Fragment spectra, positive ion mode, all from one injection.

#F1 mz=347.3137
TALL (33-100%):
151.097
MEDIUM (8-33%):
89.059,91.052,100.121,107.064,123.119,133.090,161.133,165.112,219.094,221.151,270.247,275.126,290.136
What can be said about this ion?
Low-mass fragments fit 123.119 C9H15+, 89.059 C4H9O2+. Commonly read as 89.059 (polyethylene glycol unit), though other structures fit. Candidate ion formulas, none certain: C20H43O4+ 0.21. Eluted at 439 s.

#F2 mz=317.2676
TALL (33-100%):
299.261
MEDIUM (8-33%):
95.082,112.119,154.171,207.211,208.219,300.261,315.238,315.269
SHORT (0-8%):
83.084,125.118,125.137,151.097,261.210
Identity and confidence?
Ion C18H37O4+, likely [M+H]+ of C18H36O4; structure open. Confidence 0.90. Eluted at 397 s.
Peak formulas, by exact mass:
83.084 = C6H11+
151.097 = C6H15O4+
207.211 = C15H27+
299.261 = C18H35O3+

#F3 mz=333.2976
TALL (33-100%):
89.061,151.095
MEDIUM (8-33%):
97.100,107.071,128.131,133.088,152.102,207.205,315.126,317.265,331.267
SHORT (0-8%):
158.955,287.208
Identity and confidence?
Best ion formula, uncertain: C19H41O4+. Eluted at 405 s.

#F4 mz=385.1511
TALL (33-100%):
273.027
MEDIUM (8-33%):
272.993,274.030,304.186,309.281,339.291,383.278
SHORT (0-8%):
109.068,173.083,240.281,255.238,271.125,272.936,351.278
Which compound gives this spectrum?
Tentatively 2-Ethylhexyl diphenyl phosphate, CCCCC(CC)COP(=O)(Oc1ccccc1)Oc1ccccc1 (C20H27O4P, [M+Na]+). Confidence 0.58. Eluted at 416 s.
Candidates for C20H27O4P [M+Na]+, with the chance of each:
2-Ethylhexyl diphenyl phosphate, CCCCC(CC)COP(=O)(Oc1ccccc1)Oc1ccccc1, p=58%
none of these, p=42%
Peak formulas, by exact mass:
273.027 = C12H11NaO4P+

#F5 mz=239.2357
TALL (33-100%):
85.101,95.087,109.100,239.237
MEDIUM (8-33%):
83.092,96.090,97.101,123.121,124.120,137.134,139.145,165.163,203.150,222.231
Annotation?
Ion C16H31O+, likely [M+H-H2O]+ of C16H32O2; structure open. Class: Fatty Acyls. This scan alone may not settle the call. Confidence 0.89. Eluted at 451 s.
Candidates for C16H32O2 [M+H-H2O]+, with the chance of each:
Palmitic acid, CCCCCCCCCCCCCCCC(=O)O, p=30%
1-hydroxyhexadecan-4-one, CCCCCCCCCCCCC(=O)CCCO, p=4%
none of these, p=66%
Peak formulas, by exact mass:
85.101 = C6H13+
95.087 = C7H11+
97.101 = C7H13+
137.134 = C10H17+
165.163 = C12H21+
239.237 = precursor

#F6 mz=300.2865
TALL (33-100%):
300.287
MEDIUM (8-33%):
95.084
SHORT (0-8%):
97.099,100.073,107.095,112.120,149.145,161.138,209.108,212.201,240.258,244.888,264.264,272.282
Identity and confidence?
Best ion formula, uncertain: C18H38NO2+. Eluted at 430 s.

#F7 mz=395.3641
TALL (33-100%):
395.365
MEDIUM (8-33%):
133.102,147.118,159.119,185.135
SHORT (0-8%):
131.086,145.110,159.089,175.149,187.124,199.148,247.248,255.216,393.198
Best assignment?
Low-mass fragments fit 147.118 C11H15+, 133.102 C10H13+. Eluted at 424 s.

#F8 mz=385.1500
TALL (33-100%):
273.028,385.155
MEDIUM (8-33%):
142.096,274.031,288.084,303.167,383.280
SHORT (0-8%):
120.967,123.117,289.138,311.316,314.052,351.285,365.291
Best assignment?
Likely 2-Ethylhexyl diphenyl phosphate, CCCCC(CC)COP(=O)(Oc1ccccc1)Oc1ccccc1 (C20H27O4P, [M+Na]+). Class: Organic phosphoric acids and derivatives. Confidence 0.82. Eluted at 415 s.
Candidates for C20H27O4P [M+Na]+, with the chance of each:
2-Ethylhexyl diphenyl phosphate, CCCCC(CC)COP(=O)(Oc1ccccc1)Oc1ccccc1, p=82%
none of these, p=18%
Peak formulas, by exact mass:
123.117 = C9H15+
273.028 = C12H11NaO4P+
385.155 = precursor

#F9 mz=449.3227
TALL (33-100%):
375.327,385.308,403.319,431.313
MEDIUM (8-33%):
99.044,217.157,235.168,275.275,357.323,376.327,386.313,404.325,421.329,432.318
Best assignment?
Mass differences fit H2O to 431.313, CH2O2 to 403.319, CH2O2 + H2O to 385.308, C2H2O3 to 375.327. Candidate ion formulas, none certain: C22H45N2O7+ 0.11. Eluted at 397 s.

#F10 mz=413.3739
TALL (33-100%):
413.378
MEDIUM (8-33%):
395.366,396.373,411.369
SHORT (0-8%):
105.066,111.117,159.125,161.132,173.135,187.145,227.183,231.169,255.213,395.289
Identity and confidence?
Best ion formula, uncertain: C29H49O+. Eluted at 409 s.

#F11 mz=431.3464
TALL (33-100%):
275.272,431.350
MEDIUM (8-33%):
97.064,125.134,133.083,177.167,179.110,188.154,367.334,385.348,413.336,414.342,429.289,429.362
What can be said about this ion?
Best ion formula, uncertain: C28H47O3+. This scan alone may not settle the call. Eluted at 442 s.

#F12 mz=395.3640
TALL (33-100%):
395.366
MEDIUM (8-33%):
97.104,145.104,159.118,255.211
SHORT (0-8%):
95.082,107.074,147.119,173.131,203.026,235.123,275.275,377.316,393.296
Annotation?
Best ion formula, uncertain: C29H47+. The call may need more than this one scan. Eluted at 419 s.

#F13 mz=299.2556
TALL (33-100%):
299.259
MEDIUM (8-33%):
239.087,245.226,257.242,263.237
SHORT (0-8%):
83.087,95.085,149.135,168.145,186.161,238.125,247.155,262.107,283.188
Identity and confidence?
Ion C18H35O3+, likely [M+H]+ of C18H34O3; structure open. Eluted at 392 s.

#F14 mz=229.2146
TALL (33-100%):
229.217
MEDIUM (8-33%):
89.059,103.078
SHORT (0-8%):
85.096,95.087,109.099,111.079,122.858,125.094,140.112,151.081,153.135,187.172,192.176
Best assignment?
Ion C14H29O2+, likely [M+H]+ of C14H28O2; structure open. Eluted at 416 s.

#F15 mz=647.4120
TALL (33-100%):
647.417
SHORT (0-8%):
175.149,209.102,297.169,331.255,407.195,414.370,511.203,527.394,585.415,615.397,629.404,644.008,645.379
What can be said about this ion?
Mass differences fit H2O to 629.404. Eluted at 412 s.

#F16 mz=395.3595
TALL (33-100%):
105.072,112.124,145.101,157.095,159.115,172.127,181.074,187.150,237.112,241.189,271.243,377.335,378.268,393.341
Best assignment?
Candidate ion formulas, none certain: C24H47N2O2+ 0.20. Eluted at 420 s.

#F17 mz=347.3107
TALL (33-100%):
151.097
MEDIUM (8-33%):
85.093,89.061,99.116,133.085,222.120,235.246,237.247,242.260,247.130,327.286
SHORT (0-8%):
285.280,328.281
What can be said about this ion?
Tentatively 2-[2-(2-tetradecoxyethoxy)ethoxy]ethanol, CCCCCCCCCCCCCCOCCOCCOCCO or a related isomer (C20H42O4, [M+H]+). Class: Organooxygen compounds. Confidence 0.59. Eluted at 440 s.
Candidates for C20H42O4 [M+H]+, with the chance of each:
2-[2-(2-tetradecoxyethoxy)ethoxy]ethanol, CCCCCCCCCCCCCCOCCOCCOCCO, p=59%
none of these, p=41%
Peak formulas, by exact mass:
99.116 = C7H15+
151.097 = C6H15O4+
285.280 = C18H37O2+

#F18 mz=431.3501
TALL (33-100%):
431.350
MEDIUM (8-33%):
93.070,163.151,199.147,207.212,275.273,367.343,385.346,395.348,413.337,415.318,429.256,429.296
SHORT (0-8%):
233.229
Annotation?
Best ion formula, uncertain: C28H47O3+. Eluted at 442 s.

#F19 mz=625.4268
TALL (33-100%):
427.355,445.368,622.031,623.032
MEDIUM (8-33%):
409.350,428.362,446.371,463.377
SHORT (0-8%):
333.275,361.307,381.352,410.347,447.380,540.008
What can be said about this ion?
Mass differences fit C6H10O5 to 463.377, C6H12O6 to 445.368. Eluted at 394 s.

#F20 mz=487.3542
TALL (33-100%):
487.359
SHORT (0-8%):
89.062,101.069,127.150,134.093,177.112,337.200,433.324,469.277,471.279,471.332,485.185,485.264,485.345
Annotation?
Mass differences fit 3 H2O to 433.324. Low-mass fragments fit 127.150 C9H19+. Eluted at 396 s.

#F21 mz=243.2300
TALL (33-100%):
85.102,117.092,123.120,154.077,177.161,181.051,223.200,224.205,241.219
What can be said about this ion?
Best ion formula, uncertain: C15H31O2+. Eluted at 429 s.

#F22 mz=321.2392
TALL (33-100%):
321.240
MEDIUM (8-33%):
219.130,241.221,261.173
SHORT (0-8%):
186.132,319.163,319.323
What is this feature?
Best ion formula, uncertain: C18H34NaO3+. This ion alone may not settle the call. Eluted at 393 s.

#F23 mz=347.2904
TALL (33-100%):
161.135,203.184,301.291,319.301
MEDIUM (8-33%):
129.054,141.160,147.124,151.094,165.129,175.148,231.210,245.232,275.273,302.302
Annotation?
Mass differences fit CO to 319.301, CH2O2 to 301.291. Low-mass fragments fit 147.124 C5H15N4O+. Eluted at 444 s.

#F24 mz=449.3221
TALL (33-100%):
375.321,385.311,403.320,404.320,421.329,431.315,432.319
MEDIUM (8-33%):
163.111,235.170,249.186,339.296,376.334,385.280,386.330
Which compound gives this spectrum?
Best ion formula, uncertain: C27H45O5+. Confidence 0.59. Eluted at 398 s.
Peak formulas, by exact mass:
163.111 = C11H15O+
235.170 = C15H23O2+
249.186 = C16H25O2+
385.311 = C26H41O2+
403.320 = C26H43O3+
421.329 = C26H45O4+
431.315 = C27H43O4+

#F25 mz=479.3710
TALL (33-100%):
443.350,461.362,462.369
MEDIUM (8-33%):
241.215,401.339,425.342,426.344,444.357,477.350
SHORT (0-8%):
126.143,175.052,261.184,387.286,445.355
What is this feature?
Best ion formula, uncertain: C29H51O5+. Class: Steroids and steroid derivatives. Confidence 0.85. Eluted at 390 s.
Peak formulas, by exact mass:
241.215 = C15H29O2+
261.184 = C17H25O2+
401.339 = C27H45O2+
425.342 = C29H45O2+
443.350 = C29H47O3+
461.362 = C29H49O4+

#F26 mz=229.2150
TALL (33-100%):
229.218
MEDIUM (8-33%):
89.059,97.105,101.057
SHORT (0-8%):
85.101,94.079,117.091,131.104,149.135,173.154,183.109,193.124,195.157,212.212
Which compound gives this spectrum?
Ion C14H29O2+, likely [M+H]+ of C14H28O2; structure open. Eluted at 417 s.

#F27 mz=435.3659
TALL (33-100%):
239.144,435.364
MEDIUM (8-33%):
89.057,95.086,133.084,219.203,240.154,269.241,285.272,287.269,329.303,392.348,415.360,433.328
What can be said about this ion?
Low-mass fragments fit 95.086 C7H11+. Eluted at 436 s.

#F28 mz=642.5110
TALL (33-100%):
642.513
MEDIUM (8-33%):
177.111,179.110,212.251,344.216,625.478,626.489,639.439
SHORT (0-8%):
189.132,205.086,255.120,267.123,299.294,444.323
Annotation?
Best ion formula, uncertain: C33H72NO10+. The call may need more than this one scan. Eluted at 450 s.

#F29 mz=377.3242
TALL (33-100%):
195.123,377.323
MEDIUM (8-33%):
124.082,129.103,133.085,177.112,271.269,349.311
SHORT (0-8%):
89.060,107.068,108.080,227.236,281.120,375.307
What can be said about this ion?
Ion C21H45O5+, likely [M+H]+ of C21H44O5; structure open. Class: Organooxygen compounds. Confidence 0.83. Eluted at 406 s.
Candidates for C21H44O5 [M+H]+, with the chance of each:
2-[2-[2-(2-tridecoxyethoxy)ethoxy]ethoxy]ethanol, CCCCCCCCCCCCCOCCOCCOCCOCCO, p=38%
2-[2-[2-(2-tridecan-7-yloxyethoxy)ethoxy]ethoxy]ethanol, CCCCCCC(CCCCCC)OCCOCCOCCOCCO, p=6%
2-[2-[2-(2-tridecan-6-yloxyethoxy)ethoxy]ethoxy]ethanol, CCCCCCCC(CCCCC)OCCOCCOCCOCCO, p=5%
1-[2-[2-[2-(2-hexoxyethoxy)ethoxy]ethoxy]ethoxy]heptane, CCCCCCCOCCOCCOCCOCCOCCCCCC, p=5%
2-[2-[2-(2-tridecan-5-yloxyethoxy)ethoxy]ethoxy]ethanol, CCCCCCCCC(CCCC)OCCOCCOCCOCCO, p=4%
none of these, p=42%
Peak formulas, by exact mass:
195.123 = C8H19O5+
227.236 = C15H31O+
377.323 = precursor

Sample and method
Organism: Staphylococcus aureus
Instrument: maXis
Preparation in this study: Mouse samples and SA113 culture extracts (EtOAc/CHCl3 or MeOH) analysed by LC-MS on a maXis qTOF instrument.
Extract: methanol
Strain: SA113
Dataset: Staphylococcus aureus SA113 - Mice atopic dermatitis experiments
